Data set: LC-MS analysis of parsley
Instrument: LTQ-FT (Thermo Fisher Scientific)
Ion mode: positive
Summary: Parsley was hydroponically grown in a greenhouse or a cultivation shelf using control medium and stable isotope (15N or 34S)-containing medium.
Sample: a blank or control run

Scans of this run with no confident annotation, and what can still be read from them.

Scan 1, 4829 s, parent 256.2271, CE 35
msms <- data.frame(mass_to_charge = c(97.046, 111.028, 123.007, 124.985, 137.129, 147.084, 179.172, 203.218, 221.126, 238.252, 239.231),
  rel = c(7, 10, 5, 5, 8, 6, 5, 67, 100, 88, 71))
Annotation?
Ion formula probably C15H30NO2+. Some main peaks are unassigned, so the spectrum may be mixed.

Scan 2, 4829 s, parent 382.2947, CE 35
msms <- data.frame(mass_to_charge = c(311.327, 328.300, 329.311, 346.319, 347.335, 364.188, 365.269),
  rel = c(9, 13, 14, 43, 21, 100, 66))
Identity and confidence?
Neutral losses: NH3 to 365.269, HCl to 346.319. Formula: undetermined. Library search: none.

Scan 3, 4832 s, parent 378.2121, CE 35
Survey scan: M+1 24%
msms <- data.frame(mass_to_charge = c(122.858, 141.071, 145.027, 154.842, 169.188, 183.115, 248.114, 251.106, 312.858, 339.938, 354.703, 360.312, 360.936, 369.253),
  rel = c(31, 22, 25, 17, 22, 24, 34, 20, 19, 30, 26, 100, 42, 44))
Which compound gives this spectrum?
Formula: undetermined. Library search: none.

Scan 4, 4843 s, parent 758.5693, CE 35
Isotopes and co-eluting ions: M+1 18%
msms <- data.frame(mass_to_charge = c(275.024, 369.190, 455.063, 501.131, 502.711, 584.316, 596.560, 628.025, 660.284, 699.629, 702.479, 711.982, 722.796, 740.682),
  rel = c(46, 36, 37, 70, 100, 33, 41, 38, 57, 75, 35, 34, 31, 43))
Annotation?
Ion formula probably C42H81NO8P+. Some main peaks are unassigned, so the spectrum may be mixed.

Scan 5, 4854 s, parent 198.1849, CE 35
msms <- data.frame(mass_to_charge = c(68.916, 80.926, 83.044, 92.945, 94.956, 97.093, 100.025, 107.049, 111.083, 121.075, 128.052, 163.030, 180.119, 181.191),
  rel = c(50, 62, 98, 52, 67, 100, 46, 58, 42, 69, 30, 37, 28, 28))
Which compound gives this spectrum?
Ion formula probably C12H24NO+. Some main peaks are unassigned, so the spectrum may be mixed.

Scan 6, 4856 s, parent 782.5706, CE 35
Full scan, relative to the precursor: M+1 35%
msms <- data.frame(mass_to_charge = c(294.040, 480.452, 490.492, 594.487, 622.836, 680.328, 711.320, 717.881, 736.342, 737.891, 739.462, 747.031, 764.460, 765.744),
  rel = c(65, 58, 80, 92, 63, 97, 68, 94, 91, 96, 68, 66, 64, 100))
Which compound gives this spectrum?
Ion formula probably C44H81NO8P+. A better scan would help confirm this. Some main peaks are unassigned, so the spectrum may be mixed.

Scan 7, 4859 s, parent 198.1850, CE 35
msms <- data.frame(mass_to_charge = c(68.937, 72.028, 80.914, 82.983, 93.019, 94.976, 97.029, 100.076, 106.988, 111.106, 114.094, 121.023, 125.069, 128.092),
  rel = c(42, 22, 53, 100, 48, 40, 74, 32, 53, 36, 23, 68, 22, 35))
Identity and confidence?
Ion formula probably C12H24NO+. Some main peaks are unassigned, so the spectrum may be mixed. The spectrum may be mixed.

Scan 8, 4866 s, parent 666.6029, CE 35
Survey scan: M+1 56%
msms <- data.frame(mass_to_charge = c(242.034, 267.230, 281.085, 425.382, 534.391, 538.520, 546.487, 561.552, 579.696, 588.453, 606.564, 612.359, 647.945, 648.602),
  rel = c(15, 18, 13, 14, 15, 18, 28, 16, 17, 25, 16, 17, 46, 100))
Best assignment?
Ion formula probably C41H80NO5+.

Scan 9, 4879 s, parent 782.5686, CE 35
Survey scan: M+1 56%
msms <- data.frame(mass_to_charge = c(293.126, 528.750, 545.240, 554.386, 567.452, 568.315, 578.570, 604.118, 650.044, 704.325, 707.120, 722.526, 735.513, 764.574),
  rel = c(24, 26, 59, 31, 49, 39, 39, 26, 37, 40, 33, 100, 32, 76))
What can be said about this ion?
Probably PC 36:4, C44H80NO8P, as [M+H]+. Some main peaks are unassigned, so the spectrum may be mixed.

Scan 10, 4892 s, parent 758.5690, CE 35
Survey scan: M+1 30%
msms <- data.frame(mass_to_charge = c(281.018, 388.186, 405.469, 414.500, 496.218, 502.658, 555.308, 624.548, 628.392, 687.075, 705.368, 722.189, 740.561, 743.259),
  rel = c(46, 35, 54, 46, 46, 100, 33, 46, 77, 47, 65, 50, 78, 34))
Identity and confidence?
Ion formula probably C42H81NO8P+. Some main peaks are unassigned, so the spectrum may be mixed.

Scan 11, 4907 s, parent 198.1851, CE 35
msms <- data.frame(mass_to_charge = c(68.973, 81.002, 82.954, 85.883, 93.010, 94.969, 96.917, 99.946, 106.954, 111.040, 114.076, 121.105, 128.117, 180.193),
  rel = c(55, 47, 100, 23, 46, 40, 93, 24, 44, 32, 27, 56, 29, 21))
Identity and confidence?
Ion formula probably C12H24NO+. Some main peaks are unassigned, so the spectrum may be mixed. The spectrum may be mixed.

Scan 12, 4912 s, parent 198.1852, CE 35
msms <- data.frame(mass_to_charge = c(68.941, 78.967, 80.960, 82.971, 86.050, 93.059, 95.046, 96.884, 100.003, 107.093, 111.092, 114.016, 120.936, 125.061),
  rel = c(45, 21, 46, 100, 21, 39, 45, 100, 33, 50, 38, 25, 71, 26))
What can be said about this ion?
Ion formula probably C12H24NO+. Some main peaks are unassigned, so the spectrum may be mixed.

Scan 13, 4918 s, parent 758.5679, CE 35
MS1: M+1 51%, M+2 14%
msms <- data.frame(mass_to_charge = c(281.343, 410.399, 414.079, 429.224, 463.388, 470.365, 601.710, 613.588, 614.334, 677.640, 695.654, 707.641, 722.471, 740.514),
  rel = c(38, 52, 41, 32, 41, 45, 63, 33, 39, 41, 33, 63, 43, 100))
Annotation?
Ion formula probably C42H81NO8P+. A better scan would help confirm this. Some main peaks are unassigned, so the spectrum may be mixed.

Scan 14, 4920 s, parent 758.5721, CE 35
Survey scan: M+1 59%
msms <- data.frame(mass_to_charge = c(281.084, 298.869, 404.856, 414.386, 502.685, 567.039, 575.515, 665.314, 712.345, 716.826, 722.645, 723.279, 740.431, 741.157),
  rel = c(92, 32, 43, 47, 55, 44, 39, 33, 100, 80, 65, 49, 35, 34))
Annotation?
Ion formula probably C42H81NO8P+. A better scan would help confirm this. Some main peaks are unassigned, so the spectrum may be mixed.

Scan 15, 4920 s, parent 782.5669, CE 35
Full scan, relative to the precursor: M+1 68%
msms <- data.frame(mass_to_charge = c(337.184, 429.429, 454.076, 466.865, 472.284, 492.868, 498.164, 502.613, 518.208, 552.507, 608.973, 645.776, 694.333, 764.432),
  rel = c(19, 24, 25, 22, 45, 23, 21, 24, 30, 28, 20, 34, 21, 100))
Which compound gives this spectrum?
Ion formula probably C44H81NO8P+. A better scan would help confirm this. Some main peaks are unassigned, so the spectrum may be mixed.

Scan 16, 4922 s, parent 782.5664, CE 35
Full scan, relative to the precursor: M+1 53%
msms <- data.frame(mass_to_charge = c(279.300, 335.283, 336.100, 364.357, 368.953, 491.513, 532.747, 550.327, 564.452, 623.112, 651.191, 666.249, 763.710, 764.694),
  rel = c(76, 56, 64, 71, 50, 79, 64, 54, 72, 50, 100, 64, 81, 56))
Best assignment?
Ion formula probably C44H81NO8P+. A better scan would help confirm this. Some main peaks are unassigned, so the spectrum may be mixed.

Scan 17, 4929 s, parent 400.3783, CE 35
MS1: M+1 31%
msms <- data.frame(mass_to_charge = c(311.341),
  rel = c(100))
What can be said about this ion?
Ion formula probably C24H50NO3+.

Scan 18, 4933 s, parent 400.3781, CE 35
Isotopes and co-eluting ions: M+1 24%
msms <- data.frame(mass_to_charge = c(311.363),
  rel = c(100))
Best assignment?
Ion formula probably C24H50NO3+. Some main peaks are unassigned, so the spectrum may be mixed.

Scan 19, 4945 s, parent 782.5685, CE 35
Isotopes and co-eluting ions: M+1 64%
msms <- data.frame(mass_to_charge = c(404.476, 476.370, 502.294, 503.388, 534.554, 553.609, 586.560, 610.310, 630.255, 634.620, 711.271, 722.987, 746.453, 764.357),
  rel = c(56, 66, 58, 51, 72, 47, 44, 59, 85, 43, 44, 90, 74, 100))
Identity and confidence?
Ion formula probably C44H81NO8P+. Some main peaks are unassigned, so the spectrum may be mixed.

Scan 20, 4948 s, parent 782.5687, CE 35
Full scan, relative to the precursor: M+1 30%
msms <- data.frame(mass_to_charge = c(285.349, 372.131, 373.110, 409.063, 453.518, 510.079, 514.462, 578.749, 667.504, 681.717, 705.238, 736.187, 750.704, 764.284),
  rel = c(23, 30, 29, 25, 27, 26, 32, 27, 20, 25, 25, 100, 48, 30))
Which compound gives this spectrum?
Ion formula probably C44H81NO8P+. Some main peaks are unassigned, so the spectrum may be mixed.

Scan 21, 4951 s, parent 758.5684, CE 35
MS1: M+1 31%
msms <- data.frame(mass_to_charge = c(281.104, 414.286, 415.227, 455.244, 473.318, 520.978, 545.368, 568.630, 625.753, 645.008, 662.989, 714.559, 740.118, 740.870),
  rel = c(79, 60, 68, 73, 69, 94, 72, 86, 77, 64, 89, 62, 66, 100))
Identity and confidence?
Ion formula probably C42H81NO8P+. Some main peaks are unassigned, so the spectrum may be mixed.

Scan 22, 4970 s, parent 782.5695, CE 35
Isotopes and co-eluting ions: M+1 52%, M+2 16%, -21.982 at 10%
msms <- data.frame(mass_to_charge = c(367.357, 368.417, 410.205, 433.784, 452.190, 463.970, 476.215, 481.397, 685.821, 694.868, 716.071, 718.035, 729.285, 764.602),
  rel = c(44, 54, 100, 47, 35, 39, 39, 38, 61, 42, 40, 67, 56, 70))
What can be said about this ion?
Ion formula probably C44H81NO8P+. Some main peaks are unassigned, so the spectrum may be mixed.

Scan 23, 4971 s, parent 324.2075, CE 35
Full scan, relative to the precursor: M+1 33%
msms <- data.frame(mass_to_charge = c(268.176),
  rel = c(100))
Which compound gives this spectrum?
Ion formula probably C20H26N3O+. A better scan would help confirm this. Some main peaks are unassigned, so the spectrum may be mixed.

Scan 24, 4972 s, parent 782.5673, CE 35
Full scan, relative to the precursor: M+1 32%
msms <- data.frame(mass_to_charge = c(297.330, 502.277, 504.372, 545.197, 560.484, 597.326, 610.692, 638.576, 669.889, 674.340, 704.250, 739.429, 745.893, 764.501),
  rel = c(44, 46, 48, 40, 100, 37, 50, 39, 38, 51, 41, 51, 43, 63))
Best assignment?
Ion formula probably C44H81NO8P+. A better scan would help confirm this. Some main peaks are unassigned, so the spectrum may be mixed.

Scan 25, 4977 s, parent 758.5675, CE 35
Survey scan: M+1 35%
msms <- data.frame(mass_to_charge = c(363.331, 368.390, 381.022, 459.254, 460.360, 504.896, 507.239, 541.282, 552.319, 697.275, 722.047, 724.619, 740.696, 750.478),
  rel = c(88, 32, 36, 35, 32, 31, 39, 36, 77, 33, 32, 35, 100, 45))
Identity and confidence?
Ion formula probably C42H81NO8P+. A better scan would help confirm this. Some main peaks are unassigned, so the spectrum may be mixed.

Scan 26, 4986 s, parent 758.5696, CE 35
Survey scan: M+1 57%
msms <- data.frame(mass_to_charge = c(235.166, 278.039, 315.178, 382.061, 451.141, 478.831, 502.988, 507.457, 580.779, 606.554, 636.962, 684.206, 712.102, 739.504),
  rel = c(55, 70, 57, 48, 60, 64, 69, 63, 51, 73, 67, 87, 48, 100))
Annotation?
Ion formula probably C42H81NO8P+. A better scan would help confirm this. Some main peaks are unassigned, so the spectrum may be mixed.

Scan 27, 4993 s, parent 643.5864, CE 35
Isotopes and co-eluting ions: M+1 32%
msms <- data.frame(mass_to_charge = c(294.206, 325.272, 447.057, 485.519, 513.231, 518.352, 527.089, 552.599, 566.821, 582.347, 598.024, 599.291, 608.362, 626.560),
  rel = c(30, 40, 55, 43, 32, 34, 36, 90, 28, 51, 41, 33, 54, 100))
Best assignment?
Neutral losses: NH3 to 626.560. Formula: undetermined. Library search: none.

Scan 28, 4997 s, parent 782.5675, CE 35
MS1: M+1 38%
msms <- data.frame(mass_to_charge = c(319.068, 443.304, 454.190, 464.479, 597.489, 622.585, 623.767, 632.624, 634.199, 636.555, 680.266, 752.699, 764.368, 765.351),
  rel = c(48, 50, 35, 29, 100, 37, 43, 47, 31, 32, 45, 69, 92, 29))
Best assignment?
Ion formula probably C44H81NO8P+. A better scan would help confirm this. Some main peaks are unassigned, so the spectrum may be mixed.

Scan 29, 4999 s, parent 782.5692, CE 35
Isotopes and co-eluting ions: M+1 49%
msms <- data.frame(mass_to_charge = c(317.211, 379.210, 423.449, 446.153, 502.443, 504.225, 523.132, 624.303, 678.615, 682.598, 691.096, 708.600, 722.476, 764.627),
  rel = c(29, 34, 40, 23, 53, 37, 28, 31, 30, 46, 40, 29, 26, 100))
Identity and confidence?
Ion formula probably C44H81NO8P+. Some main peaks are unassigned, so the spectrum may be mixed.
